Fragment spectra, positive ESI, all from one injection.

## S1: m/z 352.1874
**Vs >50%** 107.0499 [C7H7O+] / 246.1457 [C10H20N3O4+]
**S 15-50%** 86.0972 [C5H12N+] / 87.0561 [C3H7N2O+] / 141.1028 [C7H13N2O+] / 166.0869 [C9H12NO2+] / 187.1085 [C8H15N2O3+] / 212.0925 [C10H14NO4+] / 229.1192 [C10H17N2O4+] / 352.1875 [C17H26N3O5+ precursor]
Best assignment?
C17H26N3O5+; most likely C17H25N3O5 as [M+H]+. No structure assigned. Observed at 522 s.

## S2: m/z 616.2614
**Vs >50%** 209.0816 [C11H13O4+]
**S 15-50%** 121.0654 [C8H9O+] / 149.0603 [C9H9O2+] / 161.0602 [C10H9O2+] / 177.0552 [C10H9O3+] / 181.0866 [C10H13O3+] / 191.0709 [C11H11O3+] / 193.0866 [C11H13O3+]
**M 4-15%** 106.0421 [C7H6O+•] / 153.0915 [C9H13O2+]
Which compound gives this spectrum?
Tentatively COc1cc(C=CCO)cc(OC)c1OC(CO)C(O)c1cc(OC)c(OC2OC(CO)C(O)C(O)C2O)c(OC)c1 or a related isomer (C28H38O14, [M+NH4]+). Observed at 523 s.

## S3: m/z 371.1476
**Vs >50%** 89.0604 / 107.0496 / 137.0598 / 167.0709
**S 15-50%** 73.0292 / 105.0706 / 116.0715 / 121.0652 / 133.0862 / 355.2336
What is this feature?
Fragments with one fitting formula: 133.0862 C6H13O3+, 121.0652 C8H9O+, 116.0715 C5H10NO2+, 107.0496 C7H7O+, 105.0706 C8H9+, 89.0604 C4H9O2+, 73.0292 C3H5O2+. No formula scored well. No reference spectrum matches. Observed at 523 s.

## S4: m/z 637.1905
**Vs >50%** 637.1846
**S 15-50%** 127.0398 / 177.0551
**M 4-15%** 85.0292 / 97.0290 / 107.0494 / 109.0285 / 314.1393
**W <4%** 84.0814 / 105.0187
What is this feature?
Fragments with one fitting formula: 127.0398 C6H7O3+, 107.0494 C7H7O+, 105.0187 C3H5O4+, 97.0290 C5H5O2+, 85.0292 C4H5O2+, 84.0814 C5H10N+. No formula scored well. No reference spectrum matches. Observed at 523 s.

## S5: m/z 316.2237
**Vs >50%** 86.0973 [C5H12N+] / 121.0655 [C8H9O+]
**S 15-50%** 91.0549 [C7H7+] / 109.0289 [C6H5O2+] / 137.0603 [C8H9O2+] / 138.0918 [C8H12NO+] / 157.1337 [C8H17N2O+] / 166.0865 [C9H12NO2+] / 185.1294 [C9H17N2O2+] / 281.1014
Which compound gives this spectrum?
C15H30N3O4+; most likely C15H29N3O4 as [M+H]+. No structure assigned. This scan alone may not settle the call. Observed at 523 s.
Structure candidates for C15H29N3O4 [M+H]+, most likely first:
Leu-Ala-Leu, CC(C)CC(N)C(=O)NC(C)C(=O)NC(CC(C)C)C(=O)O (12%)
not listed (88%)

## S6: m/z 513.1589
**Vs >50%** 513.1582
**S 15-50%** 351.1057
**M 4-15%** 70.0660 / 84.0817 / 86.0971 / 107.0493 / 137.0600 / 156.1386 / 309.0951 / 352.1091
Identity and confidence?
Fragments with one fitting formula: 107.0493 C7H7O+, 86.0971 C5H12N+, 84.0817 C5H10N+. No formula scored well. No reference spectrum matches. Observed at 524 s.

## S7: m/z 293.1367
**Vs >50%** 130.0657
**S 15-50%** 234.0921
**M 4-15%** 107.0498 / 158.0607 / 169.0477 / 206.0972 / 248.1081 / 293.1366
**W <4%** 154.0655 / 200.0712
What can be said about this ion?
The ion is C14H22NaO5+. This ion alone may not settle the call. Some main peaks are unassigned, so the spectrum may be mixed. Observed at 524 s.

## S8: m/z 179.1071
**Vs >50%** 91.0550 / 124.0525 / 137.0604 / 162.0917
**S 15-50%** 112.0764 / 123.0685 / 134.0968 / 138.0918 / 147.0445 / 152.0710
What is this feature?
Precursor loses C3H6 to 137.0604. Fragments with one fitting formula: 138.0918 C8H12NO+, 137.0604 C8H9O2+, 134.0968 C9H12N+, 112.0764 C6H10NO+, 91.0550 C7H7+. No formula scored well. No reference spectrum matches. Observed at 524 s.

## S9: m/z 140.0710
**Vs >50%** 95.0863 / 140.0710 [C7H10NO2+ precursor]
**S 15-50%** 67.0553 [C5H7+ (C2H3NO2 lost)] / 81.0707 [C6H9+ (CHNO2 lost)] / 94.0660 [C6H8N+ (CH2O2 lost)] / 95.0500 [C6H7O+ (CH3NO lost)] / 98.0607 [C5H8NO+ (C2H2O lost)] / 98.9851 / 122.0607 [C7H8NO+ (H2O lost)] / 123.0559
What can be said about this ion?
The ion is C7H10NO2+. Observed at 524 s.

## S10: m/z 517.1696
**Vs >50%** 517.1690 [C24H30NaO11+ precursor]
**S 15-50%** 205.0477 [C9H10NaO4+]
**M 4-15%** 206.0511
**W <4%** 218.0555 / 293.1003 [C13H18NaO6+] / 307.1162 [C14H20NaO6+]
Annotation?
C24H30NaO11+; most likely C24H30O11 as [M+Na]+. No structure assigned. Observed at 525 s.

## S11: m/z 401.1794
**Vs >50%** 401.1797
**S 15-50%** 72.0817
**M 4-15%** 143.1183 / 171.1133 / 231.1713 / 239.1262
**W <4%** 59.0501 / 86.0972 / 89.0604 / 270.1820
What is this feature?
Ion formula probably C17H30NaO9+. This ion alone may not settle the call. Observed at 525 s.

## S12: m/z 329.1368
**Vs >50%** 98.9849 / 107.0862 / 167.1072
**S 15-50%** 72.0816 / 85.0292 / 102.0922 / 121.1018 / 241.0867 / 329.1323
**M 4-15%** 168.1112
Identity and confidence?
Fragments with one fitting formula: 121.1018 C9H13+, 107.0862 C8H11+, 102.0922 C5H12NO+, 85.0292 C4H5O2+, 72.0816 C4H10N+. No formula scored well. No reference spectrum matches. Observed at 526 s.

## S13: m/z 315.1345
**Vs >50%** 162.0555 [C9H8NO2+]
**S 15-50%** 91.0550 [C7H7+] / 136.0761 [C8H10NO+] / 154.0867 [C8H12NO2+] / 166.0868 [C9H12NO2+] / 281.1030 / 315.1348 [C17H19N2O4+ precursor]
**M 4-15%** 163.0590 / 235.0974 [C13H15O4+ (C4H4N2 lost)] / 297.1241 [C17H17N2O3+ (H2O lost)]
Identity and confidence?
Ion formula probably C17H19N2O4+. This scan alone may not settle the call. Observed at 527 s.

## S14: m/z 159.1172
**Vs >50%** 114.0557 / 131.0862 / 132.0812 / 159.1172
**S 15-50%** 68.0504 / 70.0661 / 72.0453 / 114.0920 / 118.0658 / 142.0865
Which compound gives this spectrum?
Precursor loses C2H4 to 131.0862. Fragments with one fitting formula: 131.0862 C10H11+. No formula scored well. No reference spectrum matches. Observed at 527 s.

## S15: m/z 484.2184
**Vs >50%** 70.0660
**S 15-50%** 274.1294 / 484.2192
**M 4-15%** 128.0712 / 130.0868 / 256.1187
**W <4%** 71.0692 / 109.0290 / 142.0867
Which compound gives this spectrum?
Fragments with one fitting formula: 130.0868 C6H12NO2+, 128.0712 C6H10NO2+. No formula scored well. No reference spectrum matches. Observed at 528 s.

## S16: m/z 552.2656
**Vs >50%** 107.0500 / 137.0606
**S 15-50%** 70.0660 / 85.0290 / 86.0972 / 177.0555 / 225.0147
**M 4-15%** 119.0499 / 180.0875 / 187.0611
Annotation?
Tentative formulas, best first: C24H42NO13+ 0.67. Under C24H42NO13+: fragments: 187.0611 C8H11O5+, 180.0875 C6H14NO5+, 177.0555 C10H9O3+, 137.0606 C8H9O2+, 119.0499 C8H7O+, 107.0500 C7H7O+, 85.0290 C4H5O2+. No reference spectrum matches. Observed at 528 s.

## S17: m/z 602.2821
**Vs >50%** 167.0709 [C9H11O3+]
**S 15-50%** 193.0867 [C11H13O3+] / 405.1922 [C22H29O7+]
**M 4-15%** 131.0498 [C9H7O+] / 161.0602 [C10H9O2+] / 163.0758 [C10H11O2+] / 168.0743 / 387.1818 / 406.1953 / 423.2027 [C22H31O8+]
Best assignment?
Tentatively COc1cc(CC(CO)C(COC2OC(CO)C(O)C(O)C2O)Cc2cc(OC)c(O)c(OC)c2)cc(OC)c1O or a related isomer (C28H40O13, [M+NH4]+). Likely class: Lignan glycosides. Observed at 529 s.
Structure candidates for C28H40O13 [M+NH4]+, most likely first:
COc1cc(CC(CO)C(COC2OC(CO)C(O)C(O)C2O)Cc2cc(OC)c(O)c(OC)c2)cc(OC)c1O (23%)
COCC(Cc1cc(OC)c(O)c(OC)c1)C(COC1OC(CO)C(O)C(O)C1O)Cc1cc(O)c(O)c(OC)c1 (4%)
COc1cc(CC(CO)C(CO)Cc2cc(OC)c(OC3OC(CO)C(O)C(O)C3O)c(OC)c2)cc(OC)c1O (3%)
not listed (70%)

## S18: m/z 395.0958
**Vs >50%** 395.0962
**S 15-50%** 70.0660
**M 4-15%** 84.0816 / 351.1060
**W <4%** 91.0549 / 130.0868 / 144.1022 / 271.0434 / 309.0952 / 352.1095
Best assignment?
Precursor loses CO2 to 351.1060, C3H2O3 to 309.0952. Fragments with one fitting formula: 144.1022 C7H14NO2+, 130.0868 C6H12NO2+, 91.0549 C7H7+, 84.0816 C5H10N+. No formula scored well. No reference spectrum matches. Observed at 529 s.

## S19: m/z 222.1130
**Vs >50%** 137.0602 [C8H9O2+ (C4H7NO lost)]
**S 15-50%** 98.0608 [C5H8NO+] / 222.1136 [C12H16NO3+ precursor]
**M 4-15%** 58.0661 [C3H8N+] / 70.0660 [C4H8N+] / 91.0550 [C7H7+] / 119.0500 [C8H7O+] / 138.0636 / 178.1236 [C11H16NO+ (CO2 lost)] / 205.0999
Best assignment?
C12H16NO3+; most likely C12H15NO3 as [M+H]+. No structure assigned. Observed at 529 s.

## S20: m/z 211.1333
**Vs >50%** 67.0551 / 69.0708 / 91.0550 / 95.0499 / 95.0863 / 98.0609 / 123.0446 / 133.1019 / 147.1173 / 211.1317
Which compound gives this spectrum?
Precursor loses CH2O2 + H2O to 147.1173. Fragments with one fitting formula: 147.1173 C11H15+, 133.1019 C10H13+, 123.0446 C7H7O2+, 95.0863 C7H11+, 95.0499 C6H7O+, 91.0550 C7H7+. No formula scored well. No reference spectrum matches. Observed at 530 s.

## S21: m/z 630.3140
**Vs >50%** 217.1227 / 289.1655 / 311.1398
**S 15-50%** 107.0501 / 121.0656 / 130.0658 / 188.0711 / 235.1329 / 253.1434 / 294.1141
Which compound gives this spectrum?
Fragments with one fitting formula: 130.0658 C9H8N+, 121.0656 C8H9O+, 107.0501 C7H7O+. No formula scored well. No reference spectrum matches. Observed at 530 s.

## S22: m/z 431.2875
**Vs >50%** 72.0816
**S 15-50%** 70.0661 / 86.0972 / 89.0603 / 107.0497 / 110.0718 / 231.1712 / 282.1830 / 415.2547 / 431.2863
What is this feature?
Fragments with one fitting formula: 110.0718 C5H8N3+, 107.0497 C7H7O+, 89.0603 C4H9O2+, 86.0972 C5H12N+, 72.0816 C4H10N+. Tentative formulas, best first: C20H39N4O6+ 0.31. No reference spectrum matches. Observed at 530 s.

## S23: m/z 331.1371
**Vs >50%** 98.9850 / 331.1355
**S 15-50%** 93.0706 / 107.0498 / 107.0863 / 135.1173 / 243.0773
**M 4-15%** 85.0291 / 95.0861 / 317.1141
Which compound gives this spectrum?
Fragments with one fitting formula: 135.1173 C10H15+, 107.0863 C8H11+, 107.0498 C7H7O+, 95.0861 C7H11+, 93.0706 C7H9+, 85.0291 C4H5O2+. No formula scored well. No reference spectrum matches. Observed at 531 s.

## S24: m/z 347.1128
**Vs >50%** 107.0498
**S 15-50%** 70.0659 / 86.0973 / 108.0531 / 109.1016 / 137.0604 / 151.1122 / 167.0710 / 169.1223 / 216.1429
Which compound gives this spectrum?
Fragments with one fitting formula: 151.1122 C10H15O+, 137.0604 C8H9O2+, 109.1016 C8H13+, 107.0498 C7H7O+, 86.0973 C5H12N+, 70.0659 C4H8N+. No formula scored well. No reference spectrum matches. Observed at 531 s.

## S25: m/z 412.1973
**Vs >50%** 84.0816 [C5H10N+] / 412.1989 [C20H30NO8+ precursor]
**S 15-50%** 70.0660 [C4H8N+]
**M 4-15%** 85.0849 / 144.1024 [C7H14NO2+] / 288.1446
**W <4%** 130.0868
Which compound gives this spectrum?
C20H30NO8+; most likely C20H29NO8 as [M+H]+. No structure assigned. Observed at 531 s.

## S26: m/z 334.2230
**Vs >50%** 84.0816 / 253.1438
**S 15-50%** 93.0705 [C7H9+] / 95.0862 [C7H11+] / 109.0654 [C7H9O+] / 137.0603 [C8H9O2+] / 181.0860 [C10H13O3+] / 193.1231 / 271.1544 / 289.1658 [C14H25O6+ (C2H7N lost)]
Annotation?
Ion formula probably C16H32NO6+. Observed at 531 s.

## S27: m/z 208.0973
**Vs >50%** 120.0814 [C8H10N+ (C3H4O3 lost)]
**S 15-50%** 106.0420 [C7H6O+•] / 121.0654 [C8H9O+ (C3H5NO2 lost)] / 149.0602 [C9H9O2+ (C2H5NO lost)] / 166.0868 [C9H12NO2+ (C2H2O lost)] / 177.0553 [C10H9O3+ (CH5N lost)]
**M 4-15%** 91.0550 [C7H7+] / 93.0342 [C6H5O+] / 121.0846 / 181.0865 [C10H13O3+ (HCN lost)]
What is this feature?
[M+H]+ of C11H13NO3; best candidate, uncertain: N-acetylphenylalanine, CC(=O)NC(Cc1ccccc1)C(=O)O. Observed at 532 s.
Structure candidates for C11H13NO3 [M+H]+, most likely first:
N-acetylphenylalanine, CC(=O)NC(Cc1ccccc1)C(=O)O (60%)
not listed (40%)

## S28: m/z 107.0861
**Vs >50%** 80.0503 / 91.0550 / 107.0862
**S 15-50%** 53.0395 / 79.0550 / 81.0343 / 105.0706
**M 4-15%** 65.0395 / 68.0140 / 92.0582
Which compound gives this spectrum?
Ion formula probably C8H11+. Observed at 532 s.

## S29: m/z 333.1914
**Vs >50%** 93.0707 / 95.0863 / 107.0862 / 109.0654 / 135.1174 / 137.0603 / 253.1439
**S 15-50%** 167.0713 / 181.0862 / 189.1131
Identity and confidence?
Fragments with one fitting formula: 135.1174 C10H15+, 109.0654 C7H9O+, 107.0862 C8H11+, 95.0863 C7H11+, 93.0707 C7H9+. No formula scored well. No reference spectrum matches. Observed at 533 s.

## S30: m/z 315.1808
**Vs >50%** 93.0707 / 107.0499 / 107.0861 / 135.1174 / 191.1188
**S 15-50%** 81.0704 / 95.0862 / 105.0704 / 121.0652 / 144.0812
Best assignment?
Precursor loses C6H12O6 to 135.1174. Fragments with one fitting formula: 144.0812 C10H10N+, 135.1174 C10H15+, 121.0652 C8H9O+, 107.0861 C8H11+, 107.0499 C7H7O+, 105.0704 C8H9+, 95.0862 C7H11+, 93.0707 C7H9+, 81.0704 C6H9+. No formula scored well. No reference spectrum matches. Observed at 533 s.

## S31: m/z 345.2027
**Vs >50%** 70.0660 [C4H8N+] / 107.0498 [C7H7O+] / 112.0763 [C6H10NO+]
**S 15-50%** 175.1082 [C7H15N2O3+] / 327.1921
**M 4-15%** 86.0971 [C5H12N+] / 137.0601 [C8H9O2+] / 204.0637 / 309.1806 / 345.2012 [C16H29N2O6+ precursor]
What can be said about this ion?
C16H29N2O6+; most likely C16H28N2O6 as [M+H]+. No structure assigned. Observed at 533 s.
Structure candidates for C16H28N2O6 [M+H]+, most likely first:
CC(=O)NCCCC(NC(=O)CCCCCCCC(=O)O)C(=O)O (in silico) (7%)
CC(=O)NC(CCCNC(=O)CCCCCCCC(=O)O)C(=O)O (in silico) (3%)
not listed (90%)

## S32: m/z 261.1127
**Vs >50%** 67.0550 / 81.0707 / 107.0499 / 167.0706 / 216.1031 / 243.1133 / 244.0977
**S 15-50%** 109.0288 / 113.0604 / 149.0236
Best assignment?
Fragments with one fitting formula: 113.0604 C6H9O2+, 109.0288 C6H5O2+, 107.0499 C7H7O+, 81.0707 C6H9+, 67.0550 C5H7+. No formula scored well. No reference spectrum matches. Observed at 534 s.

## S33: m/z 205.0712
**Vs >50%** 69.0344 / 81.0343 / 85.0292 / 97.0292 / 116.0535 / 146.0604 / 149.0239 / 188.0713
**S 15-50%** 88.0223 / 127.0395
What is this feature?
The ion is C8H13O6+. Observed at 534 s.

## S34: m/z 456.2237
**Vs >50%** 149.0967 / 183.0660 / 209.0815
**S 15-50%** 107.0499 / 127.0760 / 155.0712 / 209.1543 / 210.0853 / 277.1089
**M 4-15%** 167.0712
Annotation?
Tentative formulas, best first: C22H34NO9+ 0.83. Under C22H34NO9+: assigned ions: 277.1089 C15H17O5+, 209.1543 C13H21O2+, 209.0815 C11H13O4+, 183.0660 C9H11O4+, 167.0712 C9H11O3+, 155.0712 C8H11O3+, 149.0967 C10H13O+, 127.0760 C7H11O2+, 107.0499 C7H7O+. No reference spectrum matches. Observed at 534 s.

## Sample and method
Species: Cyrtopodium glutiniferum
Instrument: Q Exactive Plus
Study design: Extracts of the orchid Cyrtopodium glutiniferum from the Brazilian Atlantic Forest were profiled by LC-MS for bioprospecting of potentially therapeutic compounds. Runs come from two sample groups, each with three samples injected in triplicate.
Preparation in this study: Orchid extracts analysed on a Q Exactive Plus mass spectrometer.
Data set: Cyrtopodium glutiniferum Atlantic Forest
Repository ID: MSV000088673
